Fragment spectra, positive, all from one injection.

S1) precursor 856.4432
* 86.097[9] C5H12N+
* 102.055[5] C4H8NO2+
* 127.087[10] C6H11N2O+
* 141.102[3]
* 148.061[3]
* 155.082[56] C7H11N2O2+
* 169.097[4]
* 185.165[4] C10H21N2O+
* 186.124[14] C8H16N3O2+
* 187.072[5] C7H11N2O4+
* 197.129[8] C10H17N2O2+
* 213.160[3]
* 214.119[4] C9H16N3O3+
* 215.139[3]
* 243.134[5] C11H19N2O4+
* 247.129[4]
* 254.151[2]
* 256.129[15] C11H18N3O4+
* 284.124[100] C12H18N3O5+
* 300.156[7]
* 301.151[2]
* 351.203[4]
* 369.214[24]
* 397.209[36]
* 468.284[5]
* 478.267[2]
* 496.278[14]
* 610.320[6]
* 643.331[45]
* 709.388[5]
Assignment: C37H62N9O14+; most likely C37H61N9O14 as [M+H]+. No structure assigned. Estimated probability 0.81. Elutes at 133 s.

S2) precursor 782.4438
* 86.097[24] C5H12N+
* 98.060[7] C5H8NO+
* 126.055[10] C6H8NO2+
* 147.077[10] C5H11N2O3+
* 167.118[5] C9H15N2O+
* 183.150[17] C10H19N2O+
* 195.113[9] C10H15N2O2+
* 200.140[19] C9H18N3O2+
* 211.145[17] C11H19N2O2+
* 212.102[7]
* 228.135[6] C10H18N3O3+
* 230.114[2]
* 248.124[16] C9H18N3O5+
* 308.197[15] C16H26N3O3+
* 312.192[8]
* 325.187[6]
* 343.198[4]
* 391.235[4]
* 409.245[9]
* 440.250[2]
* 458.265[7]
* 537.302[6]
* 554.292[2]
* 555.315[100]
Assignment: C35H60N9O11+; most likely C35H59N9O11 as [M+H]+. No structure assigned. A better scan would help confirm this. Estimated probability 0.72. Elutes at 135 s.
Chance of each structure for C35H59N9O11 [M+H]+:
- 31% CCC(C)C(NC(=O)C(N)CC(N)=O)C(=O)N1CCCC1C(=O)N1CCCC1C(=O)NC(CC(C)C)C(=O)NC(C(=O)NC(CCC(N)=O)C(=O)O)C(C)O
- 69% none of these

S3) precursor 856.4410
* 86.097[11] C5H12N+
* 102.055[5] C4H8NO2+
* 127.087[8] C6H11N2O+
* 141.102[3]
* 148.061[3]
* 155.082[50] C7H11N2O2+
* 169.098[2]
* 185.165[5] C10H21N2O+
* 186.124[15] C8H16N3O2+
* 187.072[5] C7H11N2O4+
* 197.129[6] C10H17N2O2+
* 212.103[3]
* 213.160[3]
* 214.119[4]
* 215.139[5] C10H19N2O3+
* 243.134[5] C11H19N2O4+
* 247.129[4]
* 254.150[3]
* 256.130[15]
* 284.124[100] C12H18N3O5+
* 300.155[6]
* 351.203[4]
* 369.214[22]
* 383.194[3]
* 397.209[40]
* 468.282[5]
* 478.265[2]
* 496.276[12]
* 497.238[2]
* 610.316[5]
* 643.331[51]
* 709.387[4]
Assignment: C37H62N9O14+; most likely C37H61N9O14 as [M+H]+. No structure assigned. Class: Carboxylic acids and derivatives. A better scan would help confirm this. Estimated probability 0.76. Elutes at 135 s.

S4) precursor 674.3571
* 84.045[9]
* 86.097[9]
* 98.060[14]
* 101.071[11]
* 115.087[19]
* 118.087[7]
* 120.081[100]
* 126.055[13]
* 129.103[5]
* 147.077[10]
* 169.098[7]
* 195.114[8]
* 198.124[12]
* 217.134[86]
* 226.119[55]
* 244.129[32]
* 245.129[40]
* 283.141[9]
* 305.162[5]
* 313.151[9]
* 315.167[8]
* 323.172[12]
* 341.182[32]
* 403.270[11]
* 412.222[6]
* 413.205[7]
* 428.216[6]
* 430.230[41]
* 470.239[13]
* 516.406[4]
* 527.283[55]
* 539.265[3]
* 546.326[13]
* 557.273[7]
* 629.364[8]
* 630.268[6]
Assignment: Ranked ion formulas (unconfirmed): C25H52N7O14+, score 0.18. Small ions: 129.103 C6H13N2O+, 120.081 C8H10N+, 118.087 C5H12NO2+, 115.087 C5H11N2O+, 101.071 C4H9N2O+, 86.097 C5H12N+, 84.045 C4H6NO+. Often a marker: 120.081 (phenylalanine immonium); isomers are possible. Elutes at 136 s.

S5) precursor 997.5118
* 84.045[4] C4H6NO+
* 110.071[99] C5H8N3+
* 112.087[4]
* 155.093[45] C6H11N4O+
* 163.087[5] C9H11N2O+
* 181.098[24] C9H13N2O2+
* 183.149[4] C10H19N2O+
* 191.082[76] C10H11N2O2+
* 208.108[4]
* 209.093[10] C10H13N2O3+
* 211.145[3]
* 217.118[43] C9H17N2O4+
* 248.114[3]
* 249.099[9] C11H13N4O3+
* 266.125[41]
* 276.108[3]
* 300.146[10]
* 302.161[5]
* 314.171[69]
* 318.157[11] C15H20N5O3+
* 322.177[3]
* 328.142[4]
* 345.165[3]
* 346.152[72]
* 363.179[91]
* 413.224[3]
* 446.214[28]
* 456.196[3]
* 474.210[100]
* 476.262[3]
* 524.309[3]
* 571.263[12]
* 639.324[3]
* 656.356[16]
* 684.349[66]
* 997.509[41] C46H69N12O13+ precursor
Assignment: C46H69N12O13+; most likely C46H68N12O13 as [M+H]+. No structure assigned. Estimated probability 0.73. Elutes at 137 s.

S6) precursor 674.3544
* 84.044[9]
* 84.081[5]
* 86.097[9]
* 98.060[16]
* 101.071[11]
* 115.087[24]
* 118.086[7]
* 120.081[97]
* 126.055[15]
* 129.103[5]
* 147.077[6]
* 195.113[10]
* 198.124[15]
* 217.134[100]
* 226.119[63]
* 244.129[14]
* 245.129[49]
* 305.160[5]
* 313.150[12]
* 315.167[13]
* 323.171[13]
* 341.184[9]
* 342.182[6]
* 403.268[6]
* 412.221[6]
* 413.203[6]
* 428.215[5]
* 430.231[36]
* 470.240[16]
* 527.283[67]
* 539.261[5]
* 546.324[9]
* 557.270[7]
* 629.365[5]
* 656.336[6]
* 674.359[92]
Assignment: Small ions: 147.077 C5H11N2O3+, 120.081 C8H10N+, 118.086 C5H12NO2+, 115.087 C5H11N2O+, 101.071 C4H9N2O+, 86.097 C5H12N+, 84.081 C5H10N+, 84.044 C4H6NO+. Often a marker: 120.081 (phenylalanine immonium); isomers are possible. Elutes at 137 s.

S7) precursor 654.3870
* 86.097[21] C5H12N+
* 98.060[4] C5H8NO+
* 126.055[7] C6H8NO2+
* 155.118[2]
* 167.118[3]
* 183.114[3]
* 183.149[21] C10H19N2O+
* 195.113[6] C10H15N2O2+
* 200.139[14] C9H18N3O2+
* 211.144[18] C11H19N2O2+
* 215.139[4]
* 228.135[4] C10H18N3O3+
* 229.155[2]
* 233.150[4]
* 244.130[2]
* 245.113[6] C10H17N2O5+
* 308.196[10] C16H26N3O3+
* 312.191[5] C15H26N3O4+
* 325.188[4]
* 326.208[3]
* 330.202[11]
* 409.245[3]
* 427.256[100] C20H35N4O6+
Assignment: [M+H]+ of C30H51N7O9; a weak lead is CCC(C)C(NC(=O)C(N)CC(N)=O)C(=O)N1CCCC1C(=O)N1CCCC1C(=O)NC(CC(C)C)C(=O)NC(C(=O)O)C(C)O or something close to it. Estimated probability 0.50. Elutes at 137 s.
Chance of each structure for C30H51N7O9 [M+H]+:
- 50% CCC(C)C(NC(=O)C(N)CC(N)=O)C(=O)N1CCCC1C(=O)N1CCCC1C(=O)NC(CC(C)C)C(=O)NC(C(=O)O)C(C)O
- 6% CC(C)CC(NC(=O)C1CCCN1C(=O)C1CCCN1C(=O)C(CC(C)C)NC(=O)C(N)CC(N)=O)C(=O)NC(C(=O)O)C(C)O
- 3% CCC(C)C(NC(=O)C1CCCN1C(=O)C1CCCN1C(=O)C(NC(=O)C(N)CC(N)=O)C(C)CC)C(=O)NC(C(=O)O)C(C)O (in silico)
- 41% none of these

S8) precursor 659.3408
* 120.081[4] C8H10N+
* 143.118[2]
* 148.061[2]
* 169.097[2]
* 171.113[4]
* 217.134[26] C13H17N2O+
* 245.113[100] C10H17N2O5+
* 268.166[5] C13H22N3O3+
* 273.160[2]
* 387.239[4]
* 392.183[3]
* 415.235[3]
* 489.235[14] C24H33N4O7+ (loss of C8H14N2O2)
Assignment: Likely CC(NC(=O)C(N)C(C)C)C(=O)N1CCCC1C(=O)NC(Cc1ccccc1)C(=O)N1CCCC1C(=O)NC(CCC(=O)O)C(=O)O or a close isomer (C32H46N6O9, [M+H]+). Class: Carboxylic acids and derivatives. Estimated probability 0.79. Elutes at 139 s.
Chance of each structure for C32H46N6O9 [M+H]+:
- 79% CC(NC(=O)C(N)C(C)C)C(=O)N1CCCC1C(=O)NC(Cc1ccccc1)C(=O)N1CCCC1C(=O)NC(CCC(=O)O)C(=O)O
- 21% none of these

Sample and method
Organism or sample type: Bacillus subtilis
Instrument: Q Exactive
Preparation in this study: Extracts of B. subtilis analysed by LC-MS/MS on a Q Exactive; features processed with MZmine2 and Ion Identity Networking.
Genotype: wild type
Title: IIN - Bacillus subtilis delta-SRF
Keywords: Metabolomics, Surfactine, Bacillus subtilis, Ion Identity Networking
Accession: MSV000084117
